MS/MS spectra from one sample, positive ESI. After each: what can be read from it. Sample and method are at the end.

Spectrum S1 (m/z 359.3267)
'81.0705','13' [C6H9+] '83.0863','5' [C6H11+] '93.0706','6' [C7H9+] '95.0862','12' [C7H11+] '107.0860','9' [C8H11+] '109.1015','12' [C8H13+] '119.0858','8' [C9H11+] '121.1018','6' '123.1169','12' [C9H15+] '127.1120','11' [C8H15O+] '133.1017','9' [C10H13+] '135.1172','11' '147.1169','5' [C11H15+] '153.1282','5' [C10H17O+] '155.1069','9' [C9H15O2+] '158.1178','12' [C8H16NO2+] '161.1328','5' [C12H17+] '169.1227','9' [C10H17O2+] '170.1176','7' [C9H16NO2+] '170.1542','8' [C10H20NO+] '172.1333','39' [C9H18NO2+] '173.1174','6' [C9H17O3+] '186.1493','23' [C10H20NO2+] '187.1330','23' [C10H19O3+] '233.2258','4' '243.2097','5' '261.2218','11' '279.2318','53' '296.2585','100' [C18H34NO2+] '314.2686','6' '323.2365','5' '341.2483','9'
Ion formula probably C20H43N2O3+. The call may need more than this one scan. Estimated probability 0.52. Elutes at 5.5 min.

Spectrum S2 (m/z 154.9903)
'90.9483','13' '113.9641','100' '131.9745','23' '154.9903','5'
Reads as inorganic or metal-containing ion. Estimated probability 0.80. Elutes at 5.6 min.

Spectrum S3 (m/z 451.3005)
'76.0222','42' [C2H6NS+] '79.0550','8' [C6H7+] '81.0706','54' [C6H9+] '83.0860','7' [C6H11+] '91.0551','6' [C7H7+] '93.0705','17' [C7H9+] '95.0861','37' [C7H11+] '97.1016','4' [C7H13+] '105.0704','9' [C8H9+] '107.0859','21' [C8H11+] '109.1016','26' [C8H13+] '116.0169','22' [C4H6NOS+] '119.0858','9' [C9H11+] '121.1016','28' '123.0809','9' [C8H11O+] '123.1173','14' [C9H15+] '131.0862','4' [C10H11+] '133.1014','6' [C10H13+] '135.1169','16' '137.1326','6' [C10H17+] '144.0119','16' [C5H6NO2S+] '147.1172','8' [C11H15+] '149.1323','19' [C11H17+] '151.1112','4' [C10H15O+] '159.1164','4' [C12H15+] '161.1330','7' [C12H17+] '162.0220','89' [C5H8NO3S+] '163.1483','10' [C12H19+] '175.1485','6' [C13H19+] '179.0486','100' [C5H11N2O3S+] '185.1330','5' [C14H17+] '201.1273','5' [C14H17O+] '217.1961','6' [C16H25+] '415.2830','4'
Ion C25H43N2O3S+, likely [M+H]+ of C25H42N2O3S; structure open. Estimated probability 0.77. Elutes at 5.6 min.
Ranked candidates for C25H42N2O3S [M+H]+: S-[(2E,6E,10E)-geranylgeranyl]-cysteinylglycine, CC(C)=CCCC(C)=CCCC(C)=CCCC(C)=CCSCC(N)C(=O)NCC(=O)O, p=0.47; other, p=0.53

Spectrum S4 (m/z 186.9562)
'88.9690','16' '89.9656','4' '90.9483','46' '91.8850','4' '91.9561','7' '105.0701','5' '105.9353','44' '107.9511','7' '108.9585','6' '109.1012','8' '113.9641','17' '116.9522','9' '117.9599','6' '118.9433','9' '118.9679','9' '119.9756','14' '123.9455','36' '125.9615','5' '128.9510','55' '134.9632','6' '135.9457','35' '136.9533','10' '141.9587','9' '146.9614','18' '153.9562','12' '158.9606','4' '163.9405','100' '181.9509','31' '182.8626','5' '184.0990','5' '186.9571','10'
Reads as inorganic or metal-containing ion. Estimated probability 0.80. Elutes at 5.6 min.

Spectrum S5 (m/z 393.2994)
'79.0553','5' [C6H7+] '81.0705','16' [C6H9+] '91.0550','5' [C7H7+] '93.0707','11' [C7H9+] '95.0861','20' [C7H11+] '105.0706','6' [C8H9+] '107.0495','5' [C7H7O+] '107.0863','8' [C8H11+] '109.1019','9' [C8H13+] '119.0859','7' [C9H11+] '121.1018','7' '133.1021','11' [C10H13+] '135.1171','16' '145.1015','5' [C11H13+] '147.1175','10' [C11H15+] '149.1334','9' [C11H17+] '159.1174','10' [C12H15+] '161.1336','12' [C12H17+] '175.1490','13' [C13H19+] '179.0338','20' '189.1647','6' [C14H21+] '195.1385','8' [C12H19O2+] '197.0448','16' '201.1638','5' [C15H21+] '215.1797','16' [C16H23+] '221.1543','10' [C14H21O2+] '229.1957','6' [C17H25+] '243.2113','7' [C18H27+] '247.1701','11' [C16H23O2+] '261.1842','7' '275.2008','5' [C18H27O2+] '287.0910','24' '299.0912','34' '321.2596','10' [C24H33+] '339.2706','13' '357.2793','100' [C24H37O2+]
[M+H]+ of C24H40O4; probably Deoxycholic acid, CC(CCC(=O)O)C1CCC2C3CCC4CC(O)CCC4(C)C3CC(O)C12C or a near isomer. Estimated probability 0.84. Elutes at 5.7 min.
Ranked candidates for C24H40O4 [M+H]+: Deoxycholic acid, CC(CCC(=O)O)C1CCC2C3CCC4CC(O)CCC4(C)C3CC(O)C12C, p=0.31; Hyodeoxycholic acid, CC(CCC(=O)O)C1CCC2C3CC(O)C4CC(O)CCC4(C)C3CCC12C, p=0.14; 11beta,12beta-Dihydroxy-5beta-cholan-24-oic Acid, CC(CCC(=O)O)C1CCC2C3CCC4CCCCC4(C)C3C(O)C(O)C12C, p=0.07; CC(CCC(=O)O)C1CCC2C1C(C)CC1C2C(O)CC2CC(O)CCC21C, p=0.06; CC(CCC(=O)O)C1CCC2C3CCC4CC(O)CCC4(C)C3C(O)CC12C, p=0.06; other, p=0.36

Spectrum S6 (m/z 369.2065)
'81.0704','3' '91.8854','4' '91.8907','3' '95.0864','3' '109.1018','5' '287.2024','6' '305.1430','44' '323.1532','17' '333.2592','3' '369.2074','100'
Small ions: 109.1018 C8H13+, 81.0704 C6H9+. No formula scored well. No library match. Elutes at 5.8 min.

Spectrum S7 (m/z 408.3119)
'75.0270','19' '81.0706','8' [C6H9+] '92.0536','6' '93.0703','5' [C7H9+] '95.0862','10' [C7H11+] '107.0860','4' [C8H11+] '109.1016','6' [C8H13+] '121.1014','9' '135.1169','13' '136.0427','6' '147.1171','8' [C11H15+] '149.1328','4' [C11H17+] '161.1326','9' [C12H17+] '213.1642','6' [C16H21+] '243.2109','100' [C18H27+] '271.2060','9' '289.2158','12' '319.2426','7' [C24H31+] '337.2532','29' [C24H33O+] '355.2634','75' [C24H35O2+] '360.2536','6' [C22H34NO3+] '373.2740','32' [C24H37O3+] '408.3120','7' [C24H42NO4+ (precursor)]
Composition C24H42NO4+; not identified further. This scan alone may not settle the call. Estimated probability 0.96. Elutes at 5.8 min.

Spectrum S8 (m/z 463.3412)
'77.0226','3' [C2H5O3+] '81.0707','8' [C6H9+] '83.0864','5' [C6H11+] '95.0863','11' [C7H11+] '105.0710','5' [C8H9+] '109.1019','5' [C8H13+] '149.0965','23' [C10H13O+] '187.1497','4' '189.1279','9' [C13H17O+] '195.0661','15' [C10H11O4+] '203.1434','3' [C14H19O+] '209.0822','9' [C11H13O4+] '223.0976','10' [C12H15O4+] '237.1138','9' [C13H17O4+] '251.1281','7' [C14H19O4+] '258.7449','4' '265.1442','4' [C15H21O4+] '307.1934','6' '427.3248','5' '445.3346','23' '463.3442','100' [C28H47O5+ (precursor)]
Ion formula probably C28H47O5+. Estimated probability 0.77. Elutes at 5.8 min.

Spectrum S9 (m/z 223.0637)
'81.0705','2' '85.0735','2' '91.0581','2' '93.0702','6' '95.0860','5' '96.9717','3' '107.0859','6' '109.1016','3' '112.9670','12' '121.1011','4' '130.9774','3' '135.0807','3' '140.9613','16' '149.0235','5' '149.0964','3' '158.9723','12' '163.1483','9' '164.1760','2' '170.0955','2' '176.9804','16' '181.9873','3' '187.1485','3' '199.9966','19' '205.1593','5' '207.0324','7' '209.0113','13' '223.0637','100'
Small ions: 135.0807 C9H11O+, 107.0859 C8H11+, 95.0860 C7H11+, 93.0702 C7H9+, 81.0705 C6H9+. No formula scored well. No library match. Elutes at 5.9 min.

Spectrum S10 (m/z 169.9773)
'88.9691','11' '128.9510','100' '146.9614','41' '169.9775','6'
Reads as inorganic or metal-containing ion. Estimated probability 0.80. Elutes at 5.9 min.

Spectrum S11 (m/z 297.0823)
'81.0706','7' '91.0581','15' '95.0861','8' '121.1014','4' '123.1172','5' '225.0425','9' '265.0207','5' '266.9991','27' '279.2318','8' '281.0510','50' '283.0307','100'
Probably not a sample metabolite as such: iron adduct ion, FeC10H25O4S+. Estimated probability 0.68. Elutes at 5.9 min.

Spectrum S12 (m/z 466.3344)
'75.0270','48' [C3H7S+] '92.0535','12' [C3H10NS+] '95.0862','4' [C7H11+] '104.1075','8' [C5H14NO+] '107.0861','5' [C8H11+] '135.1168','6' '161.1326','5' [C12H17+] '174.0948','7' [C8H16NOS+] '184.0737','4' '215.1796','8' [C16H23+] '321.2577','12' [C24H33+] '325.2742','11' [C20H37O3+] '339.2676','12' '382.3111','5' [C26H40NO+] '430.3141','100' [C27H44NOS+] '448.3250','17' [C27H46NO2S+] '466.3343','13' [C27H48NO3S+ (precursor)]
[M+H]+ of C27H47NO3S; a weak lead is CSCCNC(=O)CCC(C)C1CCC2C3CCC4CC(O)CCC4(C)C3CC(O)C12C or something close to it. Estimated probability 0.52. Elutes at 5.9 min.
Ranked candidates for C27H47NO3S [M+H]+: CSCCNC(=O)CCC(C)C1CCC2C3CCC4CC(O)CCC4(C)C3CC(O)C12C, p=0.43; CSCCNC(=O)CCC(C)C1CCC2C3C(O)CC4CC(O)CCC4(C)C3CCC12C, p=0.19; other, p=0.38

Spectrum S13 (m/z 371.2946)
'81.0706','31' [C6H9+] '93.0703','11' [C7H9+] '95.0860','22' [C7H11+] '105.0703','13' [C8H9+] '107.0859','17' [C8H11+] '109.1015','16' [C8H13+] '115.0757','15' [C6H11O2+] '119.0857','15' [C9H11+] '121.1016','13' '123.1175','8' [C9H15+] '133.1013','16' [C10H13+] '135.1168','33' '147.1170','25' [C11H15+] '149.1325','20' [C11H17+] '159.1172','14' [C12H15+] '161.1324','54' [C12H17+] '163.1479','18' [C12H19+] '173.1329','10' [C13H17+] '175.1484','24' [C13H19+] '177.1270','8' [C12H17O+] '187.1484','7' [C14H19+] '189.1277','7' [C13H17O+] '189.1644','13' [C14H21+] '201.1640','14' [C15H21+] '203.1430','9' [C14H19O+] '203.1803','7' [C15H23+] '207.1384','10' [C13H19O2+] '209.1546','8' [C13H21O2+] '215.1798','16' [C16H23+] '229.1968','7' '235.1697','20' [C15H23O2+] '243.2108','10' [C18H27+] '261.1846','8' '289.2166','12' [C19H29O2+] '339.2682','10' [C24H35O+] '371.2949','100' [C25H39O2+ (precursor)]
[M+H-2H2O]+ of C25H42O4; probably Methyl Deoxycholate, COC(=O)CCC(C)C1CCC2C3CCC4CC(O)CCC4(C)C3CC(O)C12C or a near isomer. Estimated probability 0.84. Elutes at 6.0 min.
Ranked candidates: Methyl Deoxycholate, COC(=O)CCC(C)C1CCC2C3CCC4CC(O)CCC4(C)C3CC(O)C12C as [M+H-2H2O]+, p=0.48; COC(=O)CCC(C)C1CCC2C3C(O)CC4CC(O)CCC4(C)C3CCC12C as [M+H-2H2O]+, p=0.06; COC(=O)CCC(C)C1CCC2C3CCC4C=CCCC4(C)C3CC(O)C12C as [M+H-H2O]+, p=0.05; COC(=O)CCC(C)C1CCC2C3CCC4CC(O)CCC4(C)C3C(O)CC12C as [M+H-2H2O]+, p=0.05; CC(CCC(=O)O)C1(C)CCC2C3C(O)CC4CC(O)CCC4(C)C3CCC21C as [M+H-2H2O]+, p=0.03; other, p=0.33

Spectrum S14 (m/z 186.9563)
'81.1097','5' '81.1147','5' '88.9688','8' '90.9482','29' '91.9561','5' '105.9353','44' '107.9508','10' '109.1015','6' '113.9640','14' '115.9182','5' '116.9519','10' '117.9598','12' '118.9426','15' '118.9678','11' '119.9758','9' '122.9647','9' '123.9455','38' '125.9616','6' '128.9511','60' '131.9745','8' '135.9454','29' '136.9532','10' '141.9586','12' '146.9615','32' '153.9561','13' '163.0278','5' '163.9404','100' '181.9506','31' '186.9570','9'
Reads as inorganic or metal-containing ion. Estimated probability 0.80. Elutes at 6.0 min.

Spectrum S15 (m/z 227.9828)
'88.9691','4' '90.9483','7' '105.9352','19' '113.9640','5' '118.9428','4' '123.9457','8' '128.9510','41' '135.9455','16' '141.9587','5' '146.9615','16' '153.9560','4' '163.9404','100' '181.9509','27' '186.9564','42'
Reads as inorganic or metal-containing ion. Estimated probability 0.80. Elutes at 6.0 min.

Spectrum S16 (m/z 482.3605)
'86.0970','9' [C5H12N+] '104.1074','100' [C5H14NO+] '125.0001','6' [C2H6O4P+] '184.0735','12' [C5H15NO4P+] '482.3614','21' [C24H53NO6P+ (precursor)]
Likely the lipid LPC O-16:0 (C24H52NO6P, [M+H]+). Estimated probability 0.84. Elutes at 6.1 min.

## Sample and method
Organism: Mus musculus
Instrument: Q Exactive
Run details: extract: methanol-water (4:1); material: feces; method: C18 reverse phase, ESI positive, Q Exactive, microflow; diet phase: returned to normal diet; treatment: iron-supplemented diet (0.6% Fe); health: healthy; time: day 12
Dataset: 09182020 Mouse diet study microflow
